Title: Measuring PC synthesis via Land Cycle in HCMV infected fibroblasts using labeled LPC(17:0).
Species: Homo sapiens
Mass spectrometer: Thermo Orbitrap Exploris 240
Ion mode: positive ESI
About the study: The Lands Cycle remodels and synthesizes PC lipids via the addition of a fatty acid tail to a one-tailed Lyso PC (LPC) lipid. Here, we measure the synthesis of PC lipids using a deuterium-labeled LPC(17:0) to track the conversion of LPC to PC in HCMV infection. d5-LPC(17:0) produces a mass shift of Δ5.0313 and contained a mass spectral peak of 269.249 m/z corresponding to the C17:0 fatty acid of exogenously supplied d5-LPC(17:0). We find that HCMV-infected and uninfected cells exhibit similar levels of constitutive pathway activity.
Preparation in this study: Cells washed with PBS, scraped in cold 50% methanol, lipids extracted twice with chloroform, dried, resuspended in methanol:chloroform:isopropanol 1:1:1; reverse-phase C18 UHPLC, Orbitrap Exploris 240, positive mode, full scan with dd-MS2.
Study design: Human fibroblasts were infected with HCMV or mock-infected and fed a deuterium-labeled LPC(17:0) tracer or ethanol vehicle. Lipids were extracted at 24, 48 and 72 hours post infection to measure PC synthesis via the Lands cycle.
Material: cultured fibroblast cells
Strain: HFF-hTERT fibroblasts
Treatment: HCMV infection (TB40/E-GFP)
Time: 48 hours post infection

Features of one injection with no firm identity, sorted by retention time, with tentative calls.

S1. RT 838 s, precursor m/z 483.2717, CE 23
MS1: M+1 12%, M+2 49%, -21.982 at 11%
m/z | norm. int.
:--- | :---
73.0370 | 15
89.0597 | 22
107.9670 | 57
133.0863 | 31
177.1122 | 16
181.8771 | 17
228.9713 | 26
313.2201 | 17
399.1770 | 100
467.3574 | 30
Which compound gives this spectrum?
Not annotated.

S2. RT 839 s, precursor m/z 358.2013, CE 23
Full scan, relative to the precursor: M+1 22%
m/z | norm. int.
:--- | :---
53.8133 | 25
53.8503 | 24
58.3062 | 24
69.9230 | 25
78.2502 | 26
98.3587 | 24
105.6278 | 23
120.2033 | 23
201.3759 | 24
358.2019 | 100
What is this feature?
Composition C21H28NO4+; not identified further. A better scan would help confirm this.

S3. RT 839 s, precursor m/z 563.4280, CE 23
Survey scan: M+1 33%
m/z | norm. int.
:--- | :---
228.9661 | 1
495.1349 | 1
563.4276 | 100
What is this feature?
Tentative composition C32H60NaO6+. This ion alone may not settle the call.

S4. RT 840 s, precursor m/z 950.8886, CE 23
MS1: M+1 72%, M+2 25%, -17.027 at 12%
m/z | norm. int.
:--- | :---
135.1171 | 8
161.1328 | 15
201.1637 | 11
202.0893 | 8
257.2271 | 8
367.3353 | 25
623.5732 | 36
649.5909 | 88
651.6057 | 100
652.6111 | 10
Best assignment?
Not annotated.

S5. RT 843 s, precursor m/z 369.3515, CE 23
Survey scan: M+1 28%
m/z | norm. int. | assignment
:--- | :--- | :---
57.0699 | 17 | C4H9+
81.0698 | 8 | C6H9+
99.0804 | 5 | 
109.1011 | 5 | C8H13+
127.1117 | 32 | 
135.1169 | 4 | C10H15+
147.1169 | 5 | C11H15+
161.1328 | 4 | C12H17+
243.2105 | 3 | C18H27+ (loss of C9H18)
369.3507 | 100 | C27H45+ (precursor)
What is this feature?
Composition C27H45+; not identified further. A better scan would help confirm this.
Structure candidates, most likely first: Cholesterol, CC(C)CCCC(C)C1CCC2C3CC=C4CC(O)CCC4(C)C3CCC12C as [M+H-H2O]+, p=0.36 | 5-beta-cholestan-3-beta,6-beta-diol, CC(C)CCCC(C)C1CCC2C3CC(O)C4CC(O)CCC4(C)C3CCC12C as [M+H-2H2O]+, p=0.08 | 5beta-cholestane-3alpha,7alpha-diol, CC(C)CCCC(C)C1CCC2C3C(O)CC4CC(O)CCC4(C)C3CCC12C as [M+H-2H2O]+, p=0.03 | CCCCCCC(C)C1CCC2C3CC=C4CC(O)CCC4(C)C3CCC12C as [M+H-H2O]+, p=0.03 | CC(CCC(C)(C)C)C1CCC2C3CC=C4CC(O)CCC4(C)C3CCC12C as [M+H-H2O]+, p=0.03 | other, p=0.47

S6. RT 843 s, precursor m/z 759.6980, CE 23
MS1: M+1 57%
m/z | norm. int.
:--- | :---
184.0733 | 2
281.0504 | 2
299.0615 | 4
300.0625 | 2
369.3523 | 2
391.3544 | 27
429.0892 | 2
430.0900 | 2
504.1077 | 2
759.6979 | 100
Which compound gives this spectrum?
Likely siloxane background ion.

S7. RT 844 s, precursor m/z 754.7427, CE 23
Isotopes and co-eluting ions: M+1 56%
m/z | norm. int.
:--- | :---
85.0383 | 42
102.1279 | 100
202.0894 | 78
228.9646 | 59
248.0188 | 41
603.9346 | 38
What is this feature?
Tentative composition C51H96NO2+. Some main peaks are unassigned, so the spectrum may be mixed.

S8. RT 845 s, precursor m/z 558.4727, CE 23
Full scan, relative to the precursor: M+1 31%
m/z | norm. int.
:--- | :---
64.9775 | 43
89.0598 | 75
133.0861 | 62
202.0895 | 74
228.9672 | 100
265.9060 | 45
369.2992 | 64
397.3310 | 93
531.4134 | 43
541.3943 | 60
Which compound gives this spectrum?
Composition C32H64NO6+; not identified further. Some main peaks are unassigned, so the spectrum may be mixed.
